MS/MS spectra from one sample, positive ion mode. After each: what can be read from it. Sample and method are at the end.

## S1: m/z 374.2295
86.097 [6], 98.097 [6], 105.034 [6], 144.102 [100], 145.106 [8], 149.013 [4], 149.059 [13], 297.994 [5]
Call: Best ion formula, uncertain: C17H32N3O6+. (p = 0.73). It comes off at 134 s.
Peaks: m/z 86.097 C5H12N+; m/z 98.097 C6H12N+; m/z 105.034 C7H5O+; m/z 144.102 C7H14NO2+

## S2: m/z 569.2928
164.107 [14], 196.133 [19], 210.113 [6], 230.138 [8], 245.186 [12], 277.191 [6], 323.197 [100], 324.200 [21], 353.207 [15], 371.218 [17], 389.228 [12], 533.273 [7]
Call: Neutral losses: C6H12O6 to 389.228, C12H20O10 to 245.186. Candidate ion formulas, none certain: C24H45N2O13+, score 0.24. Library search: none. It comes off at 141 s.

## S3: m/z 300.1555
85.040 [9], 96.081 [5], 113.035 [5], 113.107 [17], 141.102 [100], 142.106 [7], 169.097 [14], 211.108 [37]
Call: C13H22N3O5+; most likely C13H21N3O5 as [M+H]+. No structure assigned. (p = 0.73). It comes off at 144 s.
Peaks: m/z 85.040 C3H5N2O+; m/z 96.081 C6H10N+; m/z 113.035 C4H5N2O2+; m/z 113.107 C6H13N2+; m/z 141.102 C7H13N2O+; m/z 169.097 C8H13N2O2+; m/z 211.108 C10H15N2O3+ (loss of C3H7NO2)

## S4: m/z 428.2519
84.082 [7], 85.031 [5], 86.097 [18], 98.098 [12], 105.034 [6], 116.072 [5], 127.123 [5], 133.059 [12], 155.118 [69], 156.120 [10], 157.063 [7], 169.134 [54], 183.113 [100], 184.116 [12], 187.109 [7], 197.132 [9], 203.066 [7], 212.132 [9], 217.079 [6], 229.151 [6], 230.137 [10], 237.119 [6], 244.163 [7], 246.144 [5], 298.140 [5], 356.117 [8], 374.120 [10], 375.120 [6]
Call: C19H34N5O6+; most likely C19H33N5O6 as [M+H]+. No structure assigned. (p = 0.87). It comes off at 146 s.
Peaks: m/z 84.082 C5H10N+; m/z 86.097 C5H12N+; m/z 98.098 C6H12N+; m/z 105.034 C7H5O+; m/z 116.072 C5H10NO2+; m/z 127.123 C7H15N2+; m/z 155.118 C8H15N2O+; m/z 157.063 C6H9N2O3+; m/z 169.134 C9H17N2O+; m/z 183.113 C9H15N2O2+; m/z 187.109 C8H15N2O3+; m/z 197.132 C15H17+; m/z 203.066 C7H11N2O5+; m/z 217.079 C15H9N2+; m/z 230.137 C11H20NO4+; m/z 237.119 C7H17N4O5+; m/z 244.163 C11H22N3O3+; m/z 246.144 C10H20N3O4+; m/z 298.140 C13H20N3O5+

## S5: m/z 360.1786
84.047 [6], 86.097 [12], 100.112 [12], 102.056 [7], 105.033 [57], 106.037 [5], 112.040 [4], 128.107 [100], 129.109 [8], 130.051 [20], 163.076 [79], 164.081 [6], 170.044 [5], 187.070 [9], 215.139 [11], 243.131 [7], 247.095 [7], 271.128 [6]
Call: Best ion formula, uncertain: C20H26NO5+. This scan alone may not settle the call. (p = 0.81). It comes off at 149 s.
Structure candidates for C20H22O5 [M+NH4]+, most likely first: Di(propylene glycol) dibenzoate, CC(COCC(C)OC(=O)c1ccccc1)OC(=O)c1ccccc1 (9%); 2-(2-benzoyloxypropoxy)propyl benzoate, CC(COC(=O)c1ccccc1)OCC(C)OC(=O)c1ccccc1 (3%); 3-(2-benzoyloxypropoxy)propyl benzoate, CC(COCCCOC(=O)c1ccccc1)OC(=O)c1ccccc1 (3%); other (85%)
Peaks: m/z 86.097 C5H12N+; m/z 100.112 C6H14N+; m/z 102.056 C4H8NO2+; m/z 105.033 C7H5O+; m/z 112.040 C5H6NO2+; m/z 128.107 C7H14NO+; m/z 130.051 C5H8NO3+; m/z 163.076 C10H11O2+; m/z 170.044 C7H8NO4+; m/z 247.095 C14H15O4+

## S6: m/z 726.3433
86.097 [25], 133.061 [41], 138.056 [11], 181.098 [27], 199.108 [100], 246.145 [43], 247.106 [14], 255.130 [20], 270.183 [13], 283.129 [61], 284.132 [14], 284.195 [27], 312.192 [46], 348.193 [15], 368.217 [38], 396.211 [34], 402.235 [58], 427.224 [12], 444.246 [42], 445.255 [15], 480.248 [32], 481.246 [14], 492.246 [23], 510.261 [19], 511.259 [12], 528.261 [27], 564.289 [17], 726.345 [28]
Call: Best ion formula, uncertain: C29H52N5O16+. (p = 0.54). It comes off at 152 s.
Peaks: m/z 86.097 C5H12N+; m/z 133.061 C4H9N2O3+; m/z 138.056 C7H8NO2+; m/z 181.098 C9H13N2O2+; m/z 199.108 C9H15N2O3+; m/z 246.145 C10H20N3O4+; m/z 255.130 C7H19N4O6+; m/z 283.129 C13H19N2O5+; m/z 427.224 C19H31N4O7+; m/z 564.289 C23H42N5O11+; m/z 726.345 C29H52N5O16+ precursor

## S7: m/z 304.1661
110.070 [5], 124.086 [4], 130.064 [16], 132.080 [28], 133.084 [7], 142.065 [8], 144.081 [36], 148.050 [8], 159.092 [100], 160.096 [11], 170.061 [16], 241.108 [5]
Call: [M+H]+ of C16H21N3O3; probably tryptophylvaline, CC(C)C(NC(=O)C(N)Cc1c[nH]c2ccccc12)C(=O)O or a near isomer. (p = 0.70). It comes off at 156 s.
Structure candidates for C16H21N3O3 [M+H]+, most likely first: tryptophylvaline, CC(C)C(NC(=O)C(N)Cc1c[nH]c2ccccc12)C(=O)O (70%); other (30%)
Peaks: m/z 110.070 C5H8N3+; m/z 124.086 C6H10N3+; m/z 132.080 C9H10N+; m/z 142.065 C10H8N+; m/z 144.081 C10H10N+; m/z 148.050 C7H6N3O+; m/z 159.092 C10H11N2+; m/z 170.061 C11H8NO+

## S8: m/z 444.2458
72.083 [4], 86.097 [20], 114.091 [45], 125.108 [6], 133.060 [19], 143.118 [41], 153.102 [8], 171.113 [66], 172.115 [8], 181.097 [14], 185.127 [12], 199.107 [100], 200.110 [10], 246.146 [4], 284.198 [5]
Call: C19H34N5O7+; most likely C19H33N5O7 as [M+H]+. No structure assigned. (p = 0.82). It comes off at 160 s.
Peaks: m/z 72.083 C4H10N+; m/z 86.097 C5H12N+; m/z 114.091 C6H12NO+; m/z 125.108 C7H13N2+; m/z 133.060 C4H9N2O3+; m/z 143.118 C7H15N2O+; m/z 153.102 C8H13N2O+; m/z 171.113 C8H15N2O2+; m/z 181.097 C9H13N2O2+; m/z 199.107 C9H15N2O3+; m/z 246.146 C10H20N3O4+; m/z 284.198 C14H26N3O3+

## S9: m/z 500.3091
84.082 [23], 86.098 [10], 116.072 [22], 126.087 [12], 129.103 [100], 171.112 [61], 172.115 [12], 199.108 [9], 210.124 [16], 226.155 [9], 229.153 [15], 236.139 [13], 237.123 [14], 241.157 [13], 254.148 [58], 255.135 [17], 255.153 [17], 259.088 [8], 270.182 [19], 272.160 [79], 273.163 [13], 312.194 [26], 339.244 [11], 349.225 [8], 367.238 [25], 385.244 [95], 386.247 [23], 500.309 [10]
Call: By mass alone: 116.072 C5H10NO2+, 86.098 C5H12N+, 84.082 C5H10N+. Commonly read as 84.082 (lysine or pipecolate immonium), though other structures fit. Formula: undetermined. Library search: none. It comes off at 161 s.

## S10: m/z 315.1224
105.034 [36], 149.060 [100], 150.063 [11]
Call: Likely Diethylene glycol dibenzoate, O=C(OCCOCCOC(=O)c1ccccc1)c1ccccc1 (C18H18O5, [M+H]+). This scan alone may not settle the call. (p = 0.81). It comes off at 162 s.
Structure candidates for C18H18O5 [M+H]+, most likely first: Diethylene glycol dibenzoate, O=C(OCCOCCOC(=O)c1ccccc1)c1ccccc1 (81%); other (19%)
Peaks: m/z 105.034 C7H5O+ benzoyl; m/z 149.060 C9H9O2+ (*CCOC(=O)c1ccccc1)

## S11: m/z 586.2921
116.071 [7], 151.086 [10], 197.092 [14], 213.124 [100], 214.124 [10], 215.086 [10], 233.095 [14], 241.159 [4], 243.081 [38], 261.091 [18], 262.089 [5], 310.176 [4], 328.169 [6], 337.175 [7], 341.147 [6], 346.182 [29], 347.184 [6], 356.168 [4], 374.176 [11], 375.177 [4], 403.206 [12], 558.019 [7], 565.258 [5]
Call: C26H44N5O8S+; most likely C26H43N5O8S as [M+H]+. No structure assigned. Class: Polypeptides. This scan alone may not settle the call. (p = 0.90). It comes off at 164 s.
Peaks: m/z 116.071 C5H10NO2+; m/z 151.086 C8H11N2O+; m/z 197.092 C9H13N2O3+; m/z 213.124 C10H17N2O3+; m/z 214.124 C14H16NO+; m/z 241.159 C17H21O+

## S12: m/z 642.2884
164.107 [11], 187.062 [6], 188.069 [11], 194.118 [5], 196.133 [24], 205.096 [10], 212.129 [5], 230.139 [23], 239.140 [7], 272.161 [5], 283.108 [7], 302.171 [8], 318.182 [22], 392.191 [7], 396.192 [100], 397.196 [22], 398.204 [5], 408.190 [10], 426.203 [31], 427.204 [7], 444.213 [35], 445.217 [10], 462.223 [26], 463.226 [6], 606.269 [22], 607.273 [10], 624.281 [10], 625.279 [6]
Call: Best ion formula, uncertain: C29H44N3O13+. (p = 0.53). It comes off at 172 s.
Peaks: m/z 164.107 C10H14NO+; m/z 187.062 C8H11O5+; m/z 194.118 C11H16NO2+; m/z 196.133 C11H18NO2+; m/z 205.096 C11H13N2O2+; m/z 212.129 C11H18NO3+; m/z 230.139 C11H20NO4+; m/z 239.140 C12H19N2O3+; m/z 272.161 C12H22N3O4+; m/z 283.108 C16H15N2O3+; m/z 302.171 C13H24N3O5+; m/z 318.182 C17H24N3O3+; m/z 462.223 C23H32N3O7+; m/z 606.269 C29H40N3O11+ (loss of 2 H2O); m/z 624.281 C29H42N3O12+ (loss of H2O)

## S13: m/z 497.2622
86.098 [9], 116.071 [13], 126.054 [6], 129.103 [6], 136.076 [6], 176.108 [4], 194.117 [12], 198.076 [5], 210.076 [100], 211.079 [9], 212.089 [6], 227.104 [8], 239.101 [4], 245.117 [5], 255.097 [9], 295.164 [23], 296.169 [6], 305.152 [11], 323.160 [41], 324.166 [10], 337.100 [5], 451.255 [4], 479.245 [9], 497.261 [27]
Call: Best ion formula, uncertain: C23H37N4O8+. Another ion of the same compound would help confirm this. (p = 0.82). It comes off at 172 s.
Peaks: m/z 86.098 C5H12N+; m/z 116.071 C5H10NO2+; m/z 129.103 C6H13N2O+; m/z 136.076 C8H10NO+; m/z 176.108 C11H14NO+; m/z 194.117 C11H16NO2+; m/z 198.076 C9H12NO4+; m/z 210.076 C10H12NO4+; m/z 212.089 C5H14N3O6+; m/z 227.104 C10H15N2O4+; m/z 245.117 C15H17O3+; m/z 324.166 C13H26NO8+; m/z 451.255 C22H35N4O6+ (loss of CH2O2); m/z 497.261 C23H37N4O8+ precursor

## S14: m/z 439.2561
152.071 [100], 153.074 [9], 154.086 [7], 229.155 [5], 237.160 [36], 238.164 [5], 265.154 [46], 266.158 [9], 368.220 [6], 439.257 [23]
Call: Best ion formula, uncertain: C21H35N4O6+. Another ion of the same compound would help confirm this. (p = 0.52). It comes off at 173 s.
Peaks: m/z 152.071 C8H10NO2+; m/z 154.086 C8H12NO2+; m/z 229.155 C11H21N2O3+; m/z 237.160 C13H21N2O2+; m/z 368.220 C18H30N3O5+ (loss of C3H5NO); m/z 439.257 C21H35N4O6+ precursor

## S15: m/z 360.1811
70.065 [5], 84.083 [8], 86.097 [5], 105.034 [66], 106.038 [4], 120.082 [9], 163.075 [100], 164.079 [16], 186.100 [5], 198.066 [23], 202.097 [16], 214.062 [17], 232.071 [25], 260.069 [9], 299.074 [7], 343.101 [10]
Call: Best ion formula, uncertain: C20H26NO5+. This scan alone may not settle the call. (p = 0.73). It comes off at 177 s.
Peaks: m/z 70.065 C4H8N+; m/z 84.083 C5H10N+; m/z 86.097 C5H12N+; m/z 105.034 C7H5O+; m/z 120.082 C8H10N+; m/z 163.075 C10H11O2+

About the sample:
Sample origin: Homo sapiens
Instrument: maXis
Preparation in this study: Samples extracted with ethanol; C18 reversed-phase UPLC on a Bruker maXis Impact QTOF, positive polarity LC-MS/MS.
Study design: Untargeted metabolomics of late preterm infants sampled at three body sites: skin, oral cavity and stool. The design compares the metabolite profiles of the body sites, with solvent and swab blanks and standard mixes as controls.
Material: feces
Method: C18 RP-UPLC maXis Impact positive mode
Clinical group: healthy late preterm infant
Keywords: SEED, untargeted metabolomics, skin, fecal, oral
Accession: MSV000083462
